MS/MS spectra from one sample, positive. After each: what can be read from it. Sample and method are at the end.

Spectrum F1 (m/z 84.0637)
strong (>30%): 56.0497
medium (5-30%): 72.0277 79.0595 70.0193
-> Likely formula C4H6N2 ([M+H]+, ion C4H7N2+). The selected precursor is its M+1 isotope peak. (p = 0.74). It comes off at 9.0 min.

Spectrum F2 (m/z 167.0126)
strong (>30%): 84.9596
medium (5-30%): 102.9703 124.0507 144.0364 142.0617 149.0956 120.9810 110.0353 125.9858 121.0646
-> Unknown. It comes off at 9.0 min.

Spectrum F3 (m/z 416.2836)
strong (>30%): 133.0859 [C6H13O3+] 89.0594 [C4H9O2+] 371.2264 [C16H35O9+ (loss of C2H7N)] 177.1119 [C8H17O4+]
medium (5-30%): 283.1730 416.2831 [C18H42NO9+ precursor] 216.1229 [C10H18NO4+] 327.1992 301.2377 [C17H33O4+ (loss of CH9NO5)] 127.8581
-> Likely formula C18H38O9 ([M+NH4]+, ion C18H42NO9+). Class: Organooxygen compounds. (p = 0.83). It comes off at 9.0 min.
Structure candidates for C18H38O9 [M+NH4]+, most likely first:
  3,6,9,12,15,18,21,24-octaoxahexacosan-1-ol, CCOCCOCCOCCOCCOCCOCCOCCOCCO 41%
  not listed 59%

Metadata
Organism: Homo sapiens
Method: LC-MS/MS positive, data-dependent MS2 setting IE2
Material: plasma (reference material SRM 1950)
Data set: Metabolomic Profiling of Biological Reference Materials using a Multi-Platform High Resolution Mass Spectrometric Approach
Tags: Metabolomics, Biofluid
